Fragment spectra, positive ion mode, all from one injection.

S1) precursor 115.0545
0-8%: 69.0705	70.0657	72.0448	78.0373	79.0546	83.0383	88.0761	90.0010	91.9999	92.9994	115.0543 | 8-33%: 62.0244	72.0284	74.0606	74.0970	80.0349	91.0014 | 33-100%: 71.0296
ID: No confident match or formula. Retention time: 55.9 min.

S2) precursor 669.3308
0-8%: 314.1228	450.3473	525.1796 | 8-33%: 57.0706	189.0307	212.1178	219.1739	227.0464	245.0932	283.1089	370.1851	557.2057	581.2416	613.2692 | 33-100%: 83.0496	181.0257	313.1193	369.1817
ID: Ion formula probably C34H55O9P2+. Retention time: 55.9 min.
Peak assignments: 613.2692 C30H47O9P2+ (C4H8 lost); 581.2416 C29H43O8P2+ (C5H12O lost); 557.2057 C26H39O9P2+; 525.1796 C25H35O8P2+; 283.1089 C14H20O4P+; 245.0932 C11H18O4P+; 227.0464 C10H12O4P+; 219.1739 C15H23O+; 189.0307 C7H10O4P+; 181.0257 C5H10O5P+; 83.0496 C5H7O+; 57.0706 C4H9+

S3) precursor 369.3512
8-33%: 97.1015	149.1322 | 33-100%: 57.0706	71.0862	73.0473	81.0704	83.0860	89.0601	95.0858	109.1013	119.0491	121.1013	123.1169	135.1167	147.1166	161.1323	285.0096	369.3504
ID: [M+H-2H2O]+ of C27H48O2; a weak lead is 5-beta-cholestan-3-beta,6-beta-diol, CC(C)CCCC(C)C1CCC2C3CC(O)C4CC(O)CCC4(C)C3CCC12C or something close to it. Retention time: 55.9 min.
Peak assignments: 369.3504 C27H45+ precursor; 161.1323 C12H17+; 149.1322 C11H17+; 147.1166 C11H15+; 135.1167 C10H15+; 123.1169 C9H15+; 121.1013 C9H13+; 109.1013 C8H13+; 97.1015 C7H13+; 95.0858 C7H11+; 83.0860 C6H11+; 81.0704 C6H9+; 71.0862 C5H11+; 57.0706 C4H9+

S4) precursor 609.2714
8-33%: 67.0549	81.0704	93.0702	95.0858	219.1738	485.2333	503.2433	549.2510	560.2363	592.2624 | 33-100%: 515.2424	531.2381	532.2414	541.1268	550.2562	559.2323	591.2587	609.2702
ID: Ion formula probably C35H37N4O6+. Retention time: 55.9 min.
Peak assignments: 609.2702 C35H37N4O6+ precursor; 549.2510 C33H33N4O4+ (C2H4O2 lost); 531.2381 C33H31N4O3+ (C2H6O3 lost); 515.2424 C32H35O6+ (C3H2N4 lost); 219.1738 C15H23O+; 95.0858 C7H11+; 93.0702 C7H9+; 81.0704 C6H9+; 67.0549 C5H7+

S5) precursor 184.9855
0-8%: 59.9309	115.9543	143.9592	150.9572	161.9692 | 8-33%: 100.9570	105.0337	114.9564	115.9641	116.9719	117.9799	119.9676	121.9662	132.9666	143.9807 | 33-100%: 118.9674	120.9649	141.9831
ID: Reads as inorganic or metal-containing ion. Retention time: 55.9 min.

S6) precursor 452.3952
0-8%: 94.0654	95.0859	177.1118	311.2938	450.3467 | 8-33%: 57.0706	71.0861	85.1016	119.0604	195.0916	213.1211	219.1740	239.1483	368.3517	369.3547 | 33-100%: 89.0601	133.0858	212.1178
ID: Small ions: 133.0858 C6H13O3+, 119.0604 C7H7N2+, 95.0859 C7H11+, 94.0654 C6H8N+, 89.0601 C4H9O2+, 85.1016 C6H13+, 71.0861 C5H11+. Retention time: 56.0 min.

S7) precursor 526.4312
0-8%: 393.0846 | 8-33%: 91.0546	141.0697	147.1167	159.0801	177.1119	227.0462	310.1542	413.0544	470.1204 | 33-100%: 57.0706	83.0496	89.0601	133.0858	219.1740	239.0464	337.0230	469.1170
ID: Ion formula probably C27H60NO8+. This spectrum alone may not be enough to confirm it. Retention time: 56.0 min.
Peak assignments: 219.1740 C15H23O+; 159.0801 C11H11O+; 147.1167 C11H15+; 141.0697 C11H9+; 91.0546 C7H7+; 83.0496 C5H7O+; 57.0706 C4H9+
Structure candidates for C27H56O8 [M+NH4]+, most likely first: CCCCCCCCCCCCCOCCOCCOCCOCCOCCOCCOCCO, p=8%; CC(C)CCCCCCCCCCOCCOCCOCCOCCOCCOCCOCCO, p=6%; something else, p=86%

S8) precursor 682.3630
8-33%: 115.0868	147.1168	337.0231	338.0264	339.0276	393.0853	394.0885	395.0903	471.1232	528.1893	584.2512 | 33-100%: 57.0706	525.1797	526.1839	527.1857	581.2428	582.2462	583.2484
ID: Small ions: 147.1168 C11H15+, 115.0868 C5H11N2O+. Retention time: 56.0 min.

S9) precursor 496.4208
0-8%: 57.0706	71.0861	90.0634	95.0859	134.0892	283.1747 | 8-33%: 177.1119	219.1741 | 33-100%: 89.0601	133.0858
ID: Likely formula C26H54O7 ([M+NH4]+, ion C26H58NO7+). This scan alone may not settle the call. Retention time: 56.0 min.
Peak assignments: 283.1747 C12H27O7+; 219.1741 C15H23O+; 71.0861 C5H11+; 57.0706 C4H9+
Structure candidates for C26H54O7 [M+NH4]+, most likely first: 3,6,9,12,15,18-Hexaoxadotriacontan-1-ol, CCCCCCCCCCCCCCOCCOCCOCCOCCOCCOCCO, p=28%; CCCCCCCCCCCCC(C)OCCOCCOCCOCCOCCOCCO (in silico), p=5%; something else, p=67%

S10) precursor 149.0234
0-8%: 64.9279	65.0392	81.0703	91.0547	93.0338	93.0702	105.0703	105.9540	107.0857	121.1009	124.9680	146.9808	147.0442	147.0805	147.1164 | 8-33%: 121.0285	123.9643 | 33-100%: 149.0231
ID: Ion formula probably C8H5O3+. Retention time: 56.0 min.

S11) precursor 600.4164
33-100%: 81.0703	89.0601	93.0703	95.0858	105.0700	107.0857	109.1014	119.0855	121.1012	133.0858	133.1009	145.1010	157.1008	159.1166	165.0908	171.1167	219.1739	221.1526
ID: Small ions: 171.1167 C13H15+, 159.1166 C12H15+, 145.1010 C11H13+, 133.1009 C10H13+, 133.0858 C6H13O3+, 121.1012 C9H13+, 119.0855 C9H11+, 109.1014 C8H13+, 107.0857 C8H11+, 105.0700 C8H9+, 95.0858 C7H11+, 93.0703 C7H9+, 89.0601 C4H9O2+, 81.0703 C6H9+. Retention time: 56.0 min.

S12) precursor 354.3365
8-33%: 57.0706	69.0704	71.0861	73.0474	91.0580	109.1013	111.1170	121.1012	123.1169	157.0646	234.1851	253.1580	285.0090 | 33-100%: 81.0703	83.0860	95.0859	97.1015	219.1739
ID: Likely formula C22H40O2 ([M+NH4]+, ion C22H44NO2+). Retention time: 56.0 min.
Peak assignments: 123.1169 C9H15+; 121.1012 C9H13+; 111.1170 C8H15+; 109.1013 C8H13+; 97.1015 C7H13+; 95.0859 C7H11+; 83.0860 C6H11+; 81.0703 C6H9+; 71.0861 C5H11+; 69.0704 C5H9+; 57.0706 C4H9+

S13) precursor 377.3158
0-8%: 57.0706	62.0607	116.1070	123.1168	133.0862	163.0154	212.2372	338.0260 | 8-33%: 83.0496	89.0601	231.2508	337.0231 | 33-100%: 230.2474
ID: Ion formula probably C23H41N2O2+. Retention time: 56.0 min.
Peak assignments: 230.2474 C14H32NO+; 212.2372 C14H30N+; 83.0496 C5H7O+; 57.0706 C4H9+

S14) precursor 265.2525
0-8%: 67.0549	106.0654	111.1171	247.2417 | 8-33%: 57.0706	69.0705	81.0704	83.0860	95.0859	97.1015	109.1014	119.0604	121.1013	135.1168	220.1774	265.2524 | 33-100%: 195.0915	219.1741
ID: The ion is C18H33O+. Some main peaks are unassigned, so the spectrum may be mixed. Retention time: 56.0 min.

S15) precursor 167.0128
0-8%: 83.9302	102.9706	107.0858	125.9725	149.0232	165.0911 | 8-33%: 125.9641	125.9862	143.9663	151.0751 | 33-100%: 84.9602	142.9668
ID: Reads as inorganic or metal-containing ion. Retention time: 56.0 min.

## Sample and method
Species: Nelumbo nucifera
Instrument: Q Exactive
Study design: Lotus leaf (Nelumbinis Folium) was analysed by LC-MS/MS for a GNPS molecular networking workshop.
Material: leaf
Method: Q Exactive
Study: Workshop molecular network
